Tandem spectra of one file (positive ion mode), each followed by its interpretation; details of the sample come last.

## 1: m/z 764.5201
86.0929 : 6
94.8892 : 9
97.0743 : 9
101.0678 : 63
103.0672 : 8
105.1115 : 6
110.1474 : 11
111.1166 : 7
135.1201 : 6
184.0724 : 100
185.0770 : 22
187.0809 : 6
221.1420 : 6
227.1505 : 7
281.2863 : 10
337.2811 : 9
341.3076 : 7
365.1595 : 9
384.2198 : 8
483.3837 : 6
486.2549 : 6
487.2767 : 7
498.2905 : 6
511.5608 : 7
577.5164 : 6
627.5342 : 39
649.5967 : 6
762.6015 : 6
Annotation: Best ion formula, uncertain: C43H75NO8P+. Likely class: Glycerophospholipids. Confidence 0.75. RT 11.6 min.
Assigned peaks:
- 627.5342 = C41H71O4+
- 577.5164 = C37H69O4+
- 483.3837 = C32H51O3+
- 111.1166 = C8H15+

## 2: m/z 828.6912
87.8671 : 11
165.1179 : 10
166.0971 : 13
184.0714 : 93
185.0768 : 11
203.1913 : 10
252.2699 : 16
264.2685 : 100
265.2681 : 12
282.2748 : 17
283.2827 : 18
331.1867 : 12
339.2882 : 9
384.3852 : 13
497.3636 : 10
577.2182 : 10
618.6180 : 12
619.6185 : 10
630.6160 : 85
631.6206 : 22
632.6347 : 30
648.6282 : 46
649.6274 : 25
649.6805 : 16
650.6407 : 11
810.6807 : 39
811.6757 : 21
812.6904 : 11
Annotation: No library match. No formula scored well. Neutral losses: H2O to 810.6807, C6H12O6 to 648.6282. RT 11.6 min.

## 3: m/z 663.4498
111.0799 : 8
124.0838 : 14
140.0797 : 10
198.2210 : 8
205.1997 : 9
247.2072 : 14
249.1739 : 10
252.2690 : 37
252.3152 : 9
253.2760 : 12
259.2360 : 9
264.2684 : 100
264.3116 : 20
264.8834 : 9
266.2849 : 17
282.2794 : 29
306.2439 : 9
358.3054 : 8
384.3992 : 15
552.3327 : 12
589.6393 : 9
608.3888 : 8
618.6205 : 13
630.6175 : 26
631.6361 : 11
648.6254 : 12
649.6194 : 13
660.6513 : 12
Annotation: Best ion formula, uncertain: C42H64O4P+. A better scan would help confirm this. Some main peaks are unassigned, so the spectrum may be mixed. RT 11.7 min.

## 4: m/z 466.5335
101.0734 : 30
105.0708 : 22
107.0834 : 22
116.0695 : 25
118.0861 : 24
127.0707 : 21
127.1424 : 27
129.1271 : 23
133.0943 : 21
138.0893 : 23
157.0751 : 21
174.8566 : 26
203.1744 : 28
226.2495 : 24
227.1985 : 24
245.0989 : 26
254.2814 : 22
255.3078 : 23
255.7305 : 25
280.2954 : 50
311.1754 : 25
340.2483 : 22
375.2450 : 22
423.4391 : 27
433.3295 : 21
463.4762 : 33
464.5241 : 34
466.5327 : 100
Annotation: Best ion formula, uncertain: C32H68N+. A better scan would help confirm this. Some main peaks are unassigned, so the spectrum may be mixed. RT 11.8 min.

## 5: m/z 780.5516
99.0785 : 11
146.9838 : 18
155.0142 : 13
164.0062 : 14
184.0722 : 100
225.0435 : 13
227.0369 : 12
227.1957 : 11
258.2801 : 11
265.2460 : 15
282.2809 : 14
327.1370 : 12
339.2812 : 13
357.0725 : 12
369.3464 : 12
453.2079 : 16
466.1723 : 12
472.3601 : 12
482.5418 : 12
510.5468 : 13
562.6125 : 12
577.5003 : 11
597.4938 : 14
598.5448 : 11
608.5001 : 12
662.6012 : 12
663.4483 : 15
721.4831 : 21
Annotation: Best ion formula, uncertain: C44H79NO8P+. RT 11.8 min.

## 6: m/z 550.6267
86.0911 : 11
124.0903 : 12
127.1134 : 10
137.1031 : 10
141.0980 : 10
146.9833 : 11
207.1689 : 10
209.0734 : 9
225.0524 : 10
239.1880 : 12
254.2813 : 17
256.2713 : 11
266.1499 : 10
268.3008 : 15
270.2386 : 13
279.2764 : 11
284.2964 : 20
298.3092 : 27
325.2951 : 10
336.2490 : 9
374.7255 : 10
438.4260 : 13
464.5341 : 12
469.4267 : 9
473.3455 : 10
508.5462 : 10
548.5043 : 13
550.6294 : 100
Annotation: Best ion formula, uncertain: C38H80N+. A better scan would help confirm this. Some main peaks are unassigned, so the spectrum may be mixed. RT 11.4 min.

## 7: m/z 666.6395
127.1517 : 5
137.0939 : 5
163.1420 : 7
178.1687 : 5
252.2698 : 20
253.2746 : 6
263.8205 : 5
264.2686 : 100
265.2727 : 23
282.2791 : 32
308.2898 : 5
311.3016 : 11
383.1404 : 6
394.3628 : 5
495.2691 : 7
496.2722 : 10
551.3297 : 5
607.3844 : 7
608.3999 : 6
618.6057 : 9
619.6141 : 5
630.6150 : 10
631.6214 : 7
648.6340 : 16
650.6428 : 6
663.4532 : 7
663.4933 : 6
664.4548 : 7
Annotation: Tentatively the lipid Cer 42:1;O3 (C42H83NO4, [M+H]+). Confidence 0.61. RT 11.4 min.
Assigned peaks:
- 630.6150 = C42H80NO2+ loss of 2 H2O
- 282.2791 = C18H36NO+
- 264.2686 = C18H34N+
- 252.2698 = C17H34N+

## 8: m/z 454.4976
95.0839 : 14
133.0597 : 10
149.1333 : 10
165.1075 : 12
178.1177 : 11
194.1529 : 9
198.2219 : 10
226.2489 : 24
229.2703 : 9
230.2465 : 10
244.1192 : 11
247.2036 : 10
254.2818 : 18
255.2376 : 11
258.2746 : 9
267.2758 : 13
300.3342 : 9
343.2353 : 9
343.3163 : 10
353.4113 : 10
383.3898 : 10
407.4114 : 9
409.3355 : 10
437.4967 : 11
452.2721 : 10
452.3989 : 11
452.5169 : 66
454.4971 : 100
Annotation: Best ion formula, uncertain: C30H64NO+. A better scan would help confirm this. Some main peaks are unassigned, so the spectrum may be mixed. RT 11.0 min.

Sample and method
Organism listed for the study: Pseudomonas aeruginosa group
Mass spectrometer: maXis
Material: sputum culture in artificial CF medium
Setting: pH 5.5
Health: cystic fibrosis
Title: WinCF pH Experiments
